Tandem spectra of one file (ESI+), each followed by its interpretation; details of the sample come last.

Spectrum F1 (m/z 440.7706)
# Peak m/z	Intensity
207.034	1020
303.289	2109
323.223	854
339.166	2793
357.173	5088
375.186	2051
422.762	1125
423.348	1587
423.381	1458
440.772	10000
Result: Mass differences fit H2O to 422.762. No confident formula. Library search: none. It comes off at 249 s.

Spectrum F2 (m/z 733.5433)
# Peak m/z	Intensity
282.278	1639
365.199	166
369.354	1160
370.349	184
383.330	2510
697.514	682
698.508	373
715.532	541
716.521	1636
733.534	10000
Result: Mass differences fit NH3 to 716.521, H2O to 715.532, H2O + NH3 to 698.508. No confident formula. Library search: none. It comes off at 299 s.

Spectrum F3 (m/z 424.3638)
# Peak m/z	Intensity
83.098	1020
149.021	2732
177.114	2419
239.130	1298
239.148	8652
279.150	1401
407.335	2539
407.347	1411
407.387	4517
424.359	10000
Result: No confident formula. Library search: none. It comes off at 306 s.

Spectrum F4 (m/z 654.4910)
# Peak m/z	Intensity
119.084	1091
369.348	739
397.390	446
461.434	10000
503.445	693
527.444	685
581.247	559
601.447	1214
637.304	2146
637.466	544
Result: Ion C37H68NO8+, likely [M+NH4]+ of C37H64O8; structure open. It comes off at 327 s.
Fragment ions: 461.434 = C31H57O2+; 503.445 = C33H59O3+; 601.447 = C37H61O6+ (2 H2O + NH3 lost); 637.466 = C37H65O8+ (NH3 lost)

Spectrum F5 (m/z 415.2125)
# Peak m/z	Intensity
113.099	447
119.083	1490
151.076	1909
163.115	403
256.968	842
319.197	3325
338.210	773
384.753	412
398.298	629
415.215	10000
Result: Low-mass fragments fit 151.076 C9H11O2+. No confident formula. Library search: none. It comes off at 336 s.

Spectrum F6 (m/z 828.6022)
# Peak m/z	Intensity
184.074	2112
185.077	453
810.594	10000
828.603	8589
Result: Tentative composition C46H85NO9P+. What was isolated is the M+2 isotope of that ion. It comes off at 341 s.

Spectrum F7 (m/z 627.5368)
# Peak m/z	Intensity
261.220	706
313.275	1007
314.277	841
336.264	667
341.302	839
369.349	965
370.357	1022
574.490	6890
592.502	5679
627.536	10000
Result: Tentative composition C37H72NO6+. What was isolated is the M+1 isotope of that ion. It comes off at 357 s.

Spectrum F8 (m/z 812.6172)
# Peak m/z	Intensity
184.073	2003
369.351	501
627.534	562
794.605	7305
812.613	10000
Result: Tentative composition C46H87NO8P+. A better scan would help confirm this. It comes off at 363 s.
Fragment ions: 184.073 = C5H15NO4P+; 369.351 = C27H45+; 627.534 = C41H71O4+; 794.605 = C46H85NO7P+ (H2O lost); 812.613 = C46H87NO8P+ (precursor)

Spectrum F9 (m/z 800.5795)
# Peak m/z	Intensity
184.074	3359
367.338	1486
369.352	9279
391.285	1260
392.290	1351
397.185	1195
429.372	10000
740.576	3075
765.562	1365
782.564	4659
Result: Tentatively the lipid PC 36:3;O (C44H82NO9P, [M+H]+). It comes off at 366 s.
Fragment ions: 184.074 = C5H15NO4P+; 367.338 = C27H43+; 369.352 = C27H45+; 391.285 = C24H39O4+; 429.372 = C29H49O2+; 740.576 = C43H81O7P+•

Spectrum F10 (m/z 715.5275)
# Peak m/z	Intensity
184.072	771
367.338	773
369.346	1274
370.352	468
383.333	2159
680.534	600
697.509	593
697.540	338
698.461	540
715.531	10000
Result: Tentative formulas, best first: C39H75N2O7S+ (70% of fragment height). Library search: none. It comes off at 367 s.

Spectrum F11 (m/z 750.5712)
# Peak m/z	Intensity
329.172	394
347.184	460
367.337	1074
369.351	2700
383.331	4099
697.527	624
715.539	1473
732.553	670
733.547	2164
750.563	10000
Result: Mass differences fit NH3 to 733.547, H2O + NH3 to 715.539. No confident formula. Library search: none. It comes off at 368 s.

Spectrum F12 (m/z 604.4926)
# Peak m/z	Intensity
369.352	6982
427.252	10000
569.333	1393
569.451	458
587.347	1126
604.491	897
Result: Tentative composition C37H66NO5+. Some main peaks are unassigned, so the spectrum may be mixed. It comes off at 390 s.

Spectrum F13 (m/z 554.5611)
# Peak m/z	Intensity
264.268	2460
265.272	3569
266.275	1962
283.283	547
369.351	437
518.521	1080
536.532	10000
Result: Tentative composition C34H72N3O2+. This ion alone may not settle the call. It comes off at 433 s.
Fragment ions: 264.268 = C18H34N+

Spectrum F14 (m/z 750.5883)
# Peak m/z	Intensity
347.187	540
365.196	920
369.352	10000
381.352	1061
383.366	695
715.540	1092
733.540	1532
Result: Tentative composition C44H80NO8+. It comes off at 444 s.
Fragment ions: 347.187 = C20H27O5+; 365.196 = C20H29O6+; 369.352 = C27H45+; 381.352 = C28H45+

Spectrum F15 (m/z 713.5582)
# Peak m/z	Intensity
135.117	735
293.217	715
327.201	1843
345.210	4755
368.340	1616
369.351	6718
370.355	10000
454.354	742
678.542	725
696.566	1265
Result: Low-mass fragments fit 135.117 C10H15+. No confident formula. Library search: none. It comes off at 472 s.

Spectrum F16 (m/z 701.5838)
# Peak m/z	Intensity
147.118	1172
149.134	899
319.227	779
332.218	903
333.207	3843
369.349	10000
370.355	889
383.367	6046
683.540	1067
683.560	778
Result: Low-mass fragments fit 149.134 C11H17+, 147.118 C11H15+. No confident formula. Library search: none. It comes off at 493 s.

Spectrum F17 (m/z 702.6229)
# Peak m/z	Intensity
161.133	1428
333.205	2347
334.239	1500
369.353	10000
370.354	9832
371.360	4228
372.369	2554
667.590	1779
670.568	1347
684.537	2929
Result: Mass differences fit H2O + NH3 to 667.590. Low-mass fragments fit 161.133 C12H17+. No confident formula. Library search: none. It comes off at 516 s.

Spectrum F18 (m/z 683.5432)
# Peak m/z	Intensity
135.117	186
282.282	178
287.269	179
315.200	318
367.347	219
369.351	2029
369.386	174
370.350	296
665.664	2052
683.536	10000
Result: Low-mass fragments fit 135.117 C10H15+. No confident formula. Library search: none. It comes off at 531 s.

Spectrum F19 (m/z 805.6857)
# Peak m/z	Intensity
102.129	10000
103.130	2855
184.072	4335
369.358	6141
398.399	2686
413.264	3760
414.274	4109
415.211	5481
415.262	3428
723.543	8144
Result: Low-mass fragments fit 102.129 C6H16N+. No confident formula. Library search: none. It comes off at 536 s.

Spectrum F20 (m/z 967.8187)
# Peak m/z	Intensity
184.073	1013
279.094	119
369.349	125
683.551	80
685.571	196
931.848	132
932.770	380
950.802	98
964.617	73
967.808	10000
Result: Tentative composition C57H112N2O7P+. It comes off at 550 s.
Fragment ions: 184.073 = C5H15NO4P+; 369.349 = C22H45N2O2+; 683.551 = C39H76N2O5P+

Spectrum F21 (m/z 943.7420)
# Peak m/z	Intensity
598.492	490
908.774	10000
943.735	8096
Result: Tentative composition C59H100NaO7+. This ion alone may not settle the call. It comes off at 568 s.

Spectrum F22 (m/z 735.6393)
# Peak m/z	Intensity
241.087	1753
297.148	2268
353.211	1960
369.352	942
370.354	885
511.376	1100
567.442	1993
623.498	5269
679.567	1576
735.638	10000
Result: Tentative composition C48H83N2O3+. This ion alone may not settle the call. It comes off at 580 s.

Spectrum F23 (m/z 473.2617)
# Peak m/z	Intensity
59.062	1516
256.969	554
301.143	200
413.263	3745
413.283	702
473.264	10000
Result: Tentative composition C24H38N2NaO6+. It comes off at 589 s.

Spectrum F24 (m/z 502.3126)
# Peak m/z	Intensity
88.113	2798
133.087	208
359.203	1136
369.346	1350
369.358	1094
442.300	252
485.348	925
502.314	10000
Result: Low-mass fragments fit 133.087 C6H13O3+, 88.113 C5H14N+. No confident formula. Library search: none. It comes off at 589 s.

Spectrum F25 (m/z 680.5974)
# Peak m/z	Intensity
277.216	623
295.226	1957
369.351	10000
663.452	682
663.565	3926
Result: Tentatively CCCc1oc(CCCCCCCCC(=O)OC2CCC3(C)C(=CCC4C3CCC3(C)C(C(C)CCCC(C)C)CCC43)C2)c(C)c1C or a related isomer (C45H74O3, [M+NH4]+). Likely class: Steroids and steroid derivatives. It comes off at 592 s.
Fragment ions: 277.216 = C18H29O2+; 295.226 = C18H31O3+; 369.351 = C27H45+
Structure candidates for C45H74O3 [M+NH4]+, most likely first: CCCCCc1oc(CCCCCCC(=O)OC2CCC3(C)C(=CCC4C3CCC3(C)C(C(C)CCCC(C)C)CCC43)C2)c(C)c1C, p=14%; CCCc1oc(CCCCCCCCC(=O)OC2CCC3(C)C(=CCC4C3CCC3(C)C(C(C)CCCC(C)C)CCC43)C2)c(C)c1C, p=10%; none of these, p=76%

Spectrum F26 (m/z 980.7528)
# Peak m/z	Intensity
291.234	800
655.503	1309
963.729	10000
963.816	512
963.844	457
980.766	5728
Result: Tentative composition C58H103NNaO9+. This ion alone may not settle the call. It comes off at 600 s.
Fragment ions: 963.729 = C58H100NaO9+ (NH3 lost); 980.766 = C58H103NNaO9+ (precursor)

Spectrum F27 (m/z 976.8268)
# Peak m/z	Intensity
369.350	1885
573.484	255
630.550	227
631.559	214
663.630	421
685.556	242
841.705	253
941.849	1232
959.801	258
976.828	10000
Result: Tentative composition C63H108NO6+. It comes off at 622 s.

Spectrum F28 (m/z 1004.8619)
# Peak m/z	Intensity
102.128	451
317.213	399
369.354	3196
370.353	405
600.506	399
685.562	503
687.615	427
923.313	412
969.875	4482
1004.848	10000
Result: Tentative composition C65H114NO6+. It comes off at 624 s.

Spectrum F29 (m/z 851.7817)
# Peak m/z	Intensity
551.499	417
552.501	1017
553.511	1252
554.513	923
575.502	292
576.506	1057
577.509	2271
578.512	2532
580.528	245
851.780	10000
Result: Tentative composition C52H103N2O6+. This ion alone may not settle the call. It comes off at 627 s.
Fragment ions: 552.501 = C34H66NO4+; 554.513 = C34H68NO4+; 575.502 = C32H67N2O6+; 577.509 = C36H67NO4+•; 578.512 = C36H68NO4+; 580.528 = C36H70NO4+; 851.780 = C52H103N2O6+ (precursor)

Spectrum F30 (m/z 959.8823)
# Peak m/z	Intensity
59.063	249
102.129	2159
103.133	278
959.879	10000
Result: Tentative composition C61H116NO6+. What was isolated is the M+1 isotope of that ion. It comes off at 629 s.

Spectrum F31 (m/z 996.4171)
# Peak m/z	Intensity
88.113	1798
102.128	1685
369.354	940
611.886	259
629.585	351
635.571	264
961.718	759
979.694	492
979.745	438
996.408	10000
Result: Low-mass fragments fit 102.128 C6H16N+. No confident formula. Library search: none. It comes off at 631 s.

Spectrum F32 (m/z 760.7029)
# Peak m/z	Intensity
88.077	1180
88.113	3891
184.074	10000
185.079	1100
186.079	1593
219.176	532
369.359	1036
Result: Low-mass fragments fit 88.113 C5H14N+, 88.077 C4H10NO+. No confident formula. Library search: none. It comes off at 641 s.

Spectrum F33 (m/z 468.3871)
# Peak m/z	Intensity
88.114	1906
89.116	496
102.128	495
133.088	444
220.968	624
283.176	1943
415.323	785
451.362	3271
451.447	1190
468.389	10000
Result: Tentative composition C24H54NO7+. This spectrum alone may not be enough to confirm it. It comes off at 751 s.

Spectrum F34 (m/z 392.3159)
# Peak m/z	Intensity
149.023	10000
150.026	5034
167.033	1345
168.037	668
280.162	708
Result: Tentative composition C24H42NO3+. This spectrum alone may not be enough to confirm it. It comes off at 809 s.
Fragment ions: 149.023 = C8H5O3+

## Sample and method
Organism: Rattus norvegicus
Study design: Plasma metabolomics of high and low capacity running rats fed ad libitum or calorie restricted (40%) for one year. Animals were sampled fed or fasted. The aim is to link caloric restriction effects to intrinsic oxidative capacity.
Feeding state: Fed
Time: 52 weeks of diet
Method: reversed phase LC-QTOF
Genotype: high capacity runner
Treatment: caloric restriction 40%
Material: plasma
Study: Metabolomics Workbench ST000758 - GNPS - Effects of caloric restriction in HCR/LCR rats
